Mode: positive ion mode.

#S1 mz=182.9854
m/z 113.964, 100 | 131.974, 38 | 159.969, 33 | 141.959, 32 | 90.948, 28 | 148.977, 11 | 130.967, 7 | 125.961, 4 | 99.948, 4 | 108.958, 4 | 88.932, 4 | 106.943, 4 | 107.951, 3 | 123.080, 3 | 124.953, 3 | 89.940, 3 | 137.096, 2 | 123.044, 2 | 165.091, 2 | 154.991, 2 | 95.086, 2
Reads as inorganic or metal-containing ion. Observed at 0.5 min.

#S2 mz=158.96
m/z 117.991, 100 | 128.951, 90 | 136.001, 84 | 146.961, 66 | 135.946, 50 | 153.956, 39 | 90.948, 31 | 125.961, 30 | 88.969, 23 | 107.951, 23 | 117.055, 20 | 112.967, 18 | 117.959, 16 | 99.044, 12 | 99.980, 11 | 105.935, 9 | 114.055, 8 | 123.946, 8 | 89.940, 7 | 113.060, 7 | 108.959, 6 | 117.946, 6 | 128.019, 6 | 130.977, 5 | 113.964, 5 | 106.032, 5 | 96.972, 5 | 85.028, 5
Reads as inorganic or metal-containing ion. This scan alone may not settle the call. Observed at 0.5 min.

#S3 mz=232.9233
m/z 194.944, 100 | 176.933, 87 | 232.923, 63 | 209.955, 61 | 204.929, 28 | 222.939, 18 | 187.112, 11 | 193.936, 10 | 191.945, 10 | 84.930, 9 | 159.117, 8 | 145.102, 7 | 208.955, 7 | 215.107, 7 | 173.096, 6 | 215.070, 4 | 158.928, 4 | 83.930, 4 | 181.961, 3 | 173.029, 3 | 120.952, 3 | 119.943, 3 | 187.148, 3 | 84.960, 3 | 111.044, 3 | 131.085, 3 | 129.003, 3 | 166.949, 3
Reads as inorganic or metal-containing ion. Observed at 0.6 min.

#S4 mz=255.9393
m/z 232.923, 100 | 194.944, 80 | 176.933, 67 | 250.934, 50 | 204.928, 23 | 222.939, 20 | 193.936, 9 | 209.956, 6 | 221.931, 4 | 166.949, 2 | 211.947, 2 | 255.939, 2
Reads as inorganic or metal-containing ion. Observed at 0.6 min.

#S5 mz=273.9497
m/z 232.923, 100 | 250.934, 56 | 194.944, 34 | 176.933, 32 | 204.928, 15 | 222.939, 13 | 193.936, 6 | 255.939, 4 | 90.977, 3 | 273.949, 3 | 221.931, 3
Reads as inorganic or metal-containing ion. Observed at 0.6 min.

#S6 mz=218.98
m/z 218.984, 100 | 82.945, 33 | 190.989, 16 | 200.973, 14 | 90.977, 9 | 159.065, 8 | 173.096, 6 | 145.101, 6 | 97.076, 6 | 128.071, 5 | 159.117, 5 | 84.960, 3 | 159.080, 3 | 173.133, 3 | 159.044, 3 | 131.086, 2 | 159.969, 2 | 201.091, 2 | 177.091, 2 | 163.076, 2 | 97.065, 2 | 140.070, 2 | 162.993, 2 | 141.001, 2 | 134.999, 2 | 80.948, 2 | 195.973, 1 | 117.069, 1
Reads as inorganic or metal-containing ion. This scan alone may not settle the call. Observed at 0.6 min.

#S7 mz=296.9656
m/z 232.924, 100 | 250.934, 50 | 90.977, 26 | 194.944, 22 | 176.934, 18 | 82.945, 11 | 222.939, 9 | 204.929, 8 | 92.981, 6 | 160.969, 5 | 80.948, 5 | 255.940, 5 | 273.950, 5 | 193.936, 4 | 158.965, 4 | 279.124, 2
Reads as inorganic or metal-containing ion. Observed at 0.6 min.

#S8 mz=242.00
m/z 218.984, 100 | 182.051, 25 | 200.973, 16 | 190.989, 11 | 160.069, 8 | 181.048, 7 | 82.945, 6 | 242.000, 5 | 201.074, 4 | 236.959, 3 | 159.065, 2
Reads as inorganic or metal-containing ion. Observed at 0.6 min.

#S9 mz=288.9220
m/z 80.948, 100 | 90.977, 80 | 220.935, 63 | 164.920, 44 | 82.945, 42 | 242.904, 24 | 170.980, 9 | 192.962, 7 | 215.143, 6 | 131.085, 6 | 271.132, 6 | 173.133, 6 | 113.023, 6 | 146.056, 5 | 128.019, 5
Reads as inorganic or metal-containing ion. Observed at 0.6 min.

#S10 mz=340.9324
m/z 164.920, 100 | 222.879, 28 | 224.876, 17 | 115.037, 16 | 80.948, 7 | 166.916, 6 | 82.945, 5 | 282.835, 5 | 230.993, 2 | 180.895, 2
Reads as inorganic or metal-containing ion. Observed at 0.6 min.

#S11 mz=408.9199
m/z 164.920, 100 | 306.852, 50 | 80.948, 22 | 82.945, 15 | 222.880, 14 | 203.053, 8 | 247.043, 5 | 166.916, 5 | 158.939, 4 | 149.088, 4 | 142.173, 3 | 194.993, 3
Reads as inorganic or metal-containing ion. Observed at 0.6 min.

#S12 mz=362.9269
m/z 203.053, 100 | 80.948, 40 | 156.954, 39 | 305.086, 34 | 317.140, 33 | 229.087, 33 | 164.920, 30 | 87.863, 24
Likely salt cluster ion: C5H5O10Na6+. This scan alone may not settle the call. Observed at 0.6 min.

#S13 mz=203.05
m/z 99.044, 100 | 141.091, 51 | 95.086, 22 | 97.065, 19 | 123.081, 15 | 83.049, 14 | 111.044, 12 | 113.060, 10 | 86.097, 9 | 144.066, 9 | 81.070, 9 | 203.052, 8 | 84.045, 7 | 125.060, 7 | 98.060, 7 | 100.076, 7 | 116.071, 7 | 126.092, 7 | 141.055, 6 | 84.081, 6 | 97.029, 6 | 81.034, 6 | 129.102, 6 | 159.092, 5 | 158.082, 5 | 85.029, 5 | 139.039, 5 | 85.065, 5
Small ions: 144.066 C6H10NO3+, 141.055 C7H9O3+, 139.039 C7H7O3+, 125.060 C7H9O2+, 116.071 C5H10NO2+, 113.060 C6H9O2+, 111.044 C6H7O2+, 100.076 C5H10NO+, 99.044 C5H7O2+, 98.060 C5H8NO+, 97.065 C6H9O+, 97.029 C5H5O2+, 85.029 C4H5O2+, 84.081 C5H10N+, 84.045 C4H6NO+, 83.049 C5H7O+, 81.070 C6H9+, 81.034 C5H5O+. Observed at 0.6 min.

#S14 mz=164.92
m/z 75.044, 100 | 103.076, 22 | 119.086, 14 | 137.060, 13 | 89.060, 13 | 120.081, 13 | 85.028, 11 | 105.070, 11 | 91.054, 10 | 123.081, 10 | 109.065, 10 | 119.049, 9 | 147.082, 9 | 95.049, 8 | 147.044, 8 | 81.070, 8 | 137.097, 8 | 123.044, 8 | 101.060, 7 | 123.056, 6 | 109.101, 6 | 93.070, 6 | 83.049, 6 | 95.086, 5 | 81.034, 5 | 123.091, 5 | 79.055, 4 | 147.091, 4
Unassigned. Observed at 0.6 min.

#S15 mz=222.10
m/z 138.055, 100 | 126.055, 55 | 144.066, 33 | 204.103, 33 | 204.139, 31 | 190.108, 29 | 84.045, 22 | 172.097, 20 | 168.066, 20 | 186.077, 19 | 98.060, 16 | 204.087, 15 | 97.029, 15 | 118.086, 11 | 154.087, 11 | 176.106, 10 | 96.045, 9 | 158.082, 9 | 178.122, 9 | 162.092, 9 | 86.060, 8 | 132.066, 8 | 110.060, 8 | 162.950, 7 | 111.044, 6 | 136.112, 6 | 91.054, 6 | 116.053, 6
Small ions: 168.066 C8H10NO3+, 154.087 C8H12NO2+, 118.086 C5H12NO2+, 98.060 C5H8NO+, 91.054 C7H7+, 86.060 C4H8NO+, 84.045 C4H6NO+. Often a marker: 84.045 (glutamate or glutamine fragment); isomers are possible. Observed at 0.7 min.

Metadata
Source given for the study: environmental samples
MS platform: Q Exactive
Study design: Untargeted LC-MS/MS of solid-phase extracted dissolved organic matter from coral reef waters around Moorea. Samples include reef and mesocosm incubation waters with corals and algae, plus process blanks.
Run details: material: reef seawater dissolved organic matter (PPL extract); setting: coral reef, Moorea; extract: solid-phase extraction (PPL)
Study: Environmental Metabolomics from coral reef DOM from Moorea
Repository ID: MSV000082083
